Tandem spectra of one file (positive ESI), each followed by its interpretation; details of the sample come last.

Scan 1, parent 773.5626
117.091: 100 C6H13O2+
175.133: 31 C9H19O3+
115.076: 24 C6H11O2+
233.175: 9 C12H25O4+
99.081: 8 C6H11O+
101.096: 7 C6H13O+
97.065: 6 C6H9O+
419.179: 5
157.123: 4 C9H17O2+
145.086: 4
117.055: 4
87.044: 3
81.070: 3
131.070: 3
693.474: 2
401.166: 2
Result: [M+H]+ of C39H80O14; best candidate, uncertain: CC(O)COC(C)COC(C)COC(C)COC(C)COC(C)COC(C)COC(C)COC(C)COC(C)COC(C)COC(C)COC(C)CO. Elutes at 605 s.
Structure candidates for C39H80O14 [M+H]+, most likely first: CC(O)COC(C)COC(C)COC(C)COC(C)COC(C)COC(C)COC(C)COC(C)COC(C)COC(C)COC(C)COC(C)CO 0.64; other 0.36

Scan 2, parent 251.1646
251.165: 100 precursor
191.143: 17 C13H19O+ (C2H4O2 lost)
149.024: 11
121.101: 11 C9H13+
95.086: 7 C7H11+
173.133: 7 C13H17+ (C2H6O3 lost)
107.086: 7 C8H11+
219.139: 6 C14H19O2+ (CH4O lost)
117.055: 6 C5H9O3+
139.052: 6
135.081: 6 C9H11O+
163.148: 5 C12H19+ (C3H4O3 lost)
81.070: 5 C6H9+
135.117: 5 C10H15+
233.154: 5 C15H21O2+ (H2O lost)
109.101: 4 C8H13+
93.070: 4 C7H9+
145.101: 4 C11H13+
133.101: 4
149.096: 4 C10H13O+
159.117: 4 C12H15+ (C3H8O3 lost)
119.086: 3 C9H11+
191.180: 3
131.086: 3 C10H11+
123.081: 3 C8H11O+
177.128: 3 C12H17O+ (C3H6O2 lost)
177.164: 3 C13H21+ (C2H2O3 lost)
147.117: 3 C11H15+
Result: C15H23O3+; most likely C15H22O3 as [M+H]+. No structure assigned. Elutes at 603 s.

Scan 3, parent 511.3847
89.060: 100 C4H9O2+
117.055: 52 C5H9O3+
133.086: 50
85.101: 35 C6H13+
177.113: 12 C8H17O4+
101.060: 10 C5H9O2+
87.044: 10 C4H7O2+
83.086: 9 C6H11+
117.091: 7 C6H13O2+
81.070: 6 C6H9+
95.086: 5 C7H11+
141.164: 4 C10H21+
119.086: 4 C9H11+
107.086: 4
121.101: 4
109.101: 3
161.081: 3
93.070: 3
99.117: 3
159.102: 3
145.101: 3
105.070: 3
130.086: 3
107.070: 3
149.097: 2
97.101: 2
173.133: 2
99.081: 2
Result: Tentative composition C26H55O9+. Elutes at 607 s.
Structure candidates for C26H54O9 [M+H]+, most likely first: CCCCCCCCCCOCCOCCOCCOCCOCCOCCOCCOCCO 0.32; CC(C)CCCCCCCOCCOCCOCCOCCOCCOCCOCCOCCO 0.03; other 0.65

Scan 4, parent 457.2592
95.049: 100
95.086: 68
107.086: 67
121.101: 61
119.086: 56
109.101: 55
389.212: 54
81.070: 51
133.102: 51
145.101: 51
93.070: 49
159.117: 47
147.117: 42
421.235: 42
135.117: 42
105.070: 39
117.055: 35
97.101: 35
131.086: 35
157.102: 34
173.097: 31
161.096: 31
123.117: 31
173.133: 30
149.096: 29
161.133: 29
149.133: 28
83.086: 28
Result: Candidate ion formulas, none certain: C27H37O6+ (95% of fragment height). Under C27H37O6+: fragment formulas: 389.212 C26H29O3+, 173.133 C13H17+, 173.097 C12H13O+, 161.133 C12H17+, 161.096 C11H13O+, 159.117 C12H15+, 157.102 C12H13+, 149.133 C11H17+, 149.096 C10H13O+, 147.117 C11H15+, 145.101 C11H13+, 135.117 C10H15+, 131.086 C10H11+, 123.117 C9H15+, 121.101 C9H13+, 119.086 C9H11+, 117.055 C5H9O3+, 109.101 C8H13+, 107.086 C8H11+, 105.070 C8H9+, 97.101 C7H13+, 95.086 C7H11+, 95.049 C6H7O+, 93.070 C7H9+, 83.086 C6H11+, 81.070 C6H9+. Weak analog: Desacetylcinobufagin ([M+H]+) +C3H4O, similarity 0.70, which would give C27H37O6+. Elutes at 607 s.

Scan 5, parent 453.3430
89.060: 100 C4H9O2+
133.086: 48
371.163: 27
85.101: 18 C6H13+
177.113: 9 C8H17O4+
81.070: 6 C6H9+
95.086: 6 C7H11+
109.101: 5 C8H13+
107.086: 5 C8H11+
87.044: 4
145.101: 4
93.070: 4
121.101: 3
119.086: 3
117.091: 3
147.117: 3
105.070: 3
83.086: 3
159.117: 3
111.056: 3
327.201: 3
135.117: 2
127.148: 2
171.117: 2
107.071: 2
131.086: 2
123.081: 2
161.133: 2
Result: [M+H]+ of C23H48O8; a weak lead is CCCCCCCCCOCCOCCOCCOCCOCCOCCOCCO or something close to it. Elutes at 600 s.
Structure candidates for C23H48O8 [M+H]+, most likely first: CCCCCCCCCOCCOCCOCCOCCOCCOCCOCCO 0.20; other 0.80

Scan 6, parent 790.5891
117.091: 100 C6H13O2+
175.133: 37 C9H19O3+
115.076: 16 C6H11O2+
233.175: 12 C12H25O4+
99.081: 6 C6H11O+
101.096: 5 C6H13O+
131.071: 4 C6H11O3+
145.086: 3
87.044: 3
291.217: 3
97.065: 3
157.123: 2
Result: Likely CC(O)COC(C)COC(C)COC(C)COC(C)COC(C)COC(C)COC(C)COC(C)COC(C)COC(C)COC(C)COC(C)CO (C39H80O14, [M+NH4]+). Elutes at 603 s.
Structure candidates for C39H80O14 [M+NH4]+, most likely first: CC(O)COC(C)COC(C)COC(C)COC(C)COC(C)COC(C)COC(C)COC(C)COC(C)COC(C)COC(C)COC(C)CO 0.76; other 0.24

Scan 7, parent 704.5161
89.060: 100 C4H9O2+
133.086: 60
85.101: 36 C6H13+
177.113: 18 C8H17O4+
87.044: 14 C4H7O2+
117.091: 11 C6H13O2+
83.086: 7 C6H11+
117.055: 5 C5H9O3+
141.164: 5 C10H21+
131.071: 5 C6H11O3+
273.243: 4 C16H33O3+
229.217: 4
221.138: 3
145.086: 3
99.117: 3
107.070: 3
687.492: 3
81.070: 3
161.118: 3
175.097: 2
130.087: 2
Result: [M+NH4]+ of C34H70O13; a weak lead is CCCCCCCCCCOCCOCCOCCOCCOCCOCCOCCOCCOCCOCCOCCOCCO or something close to it. Elutes at 605 s.
Structure candidates for C34H70O13 [M+NH4]+, most likely first: CCCCCCCCCCOCCOCCOCCOCCOCCOCCOCCOCCOCCOCCOCCOCCO 0.53; other 0.47

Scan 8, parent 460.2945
195.123: 100 C8H19O5+
89.060: 54 C4H9O2+
133.086: 33
363.311: 24 C20H43O5+ (H3NO3S lost)
313.257: 8 C19H37OS+
177.113: 8 C8H17O4+
151.097: 6 C6H15O4+
107.071: 6 C4H11O3+
85.101: 5 C6H13+
312.254: 3
Result: [M+NH4]+ of C20H42O8S; probably CCCCCCCCCCCCOCCOCCOCCOCCOS(=O)(=O)O or a near isomer. Elutes at 598 s.
Structure candidates for C20H42O8S [M+NH4]+, most likely first: CCCCCCCCCCCCOCCOCCOCCOCCOS(=O)(=O)O 0.74; other 0.26

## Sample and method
Source given for the study: environmental samples
Instrument: Q Exactive
This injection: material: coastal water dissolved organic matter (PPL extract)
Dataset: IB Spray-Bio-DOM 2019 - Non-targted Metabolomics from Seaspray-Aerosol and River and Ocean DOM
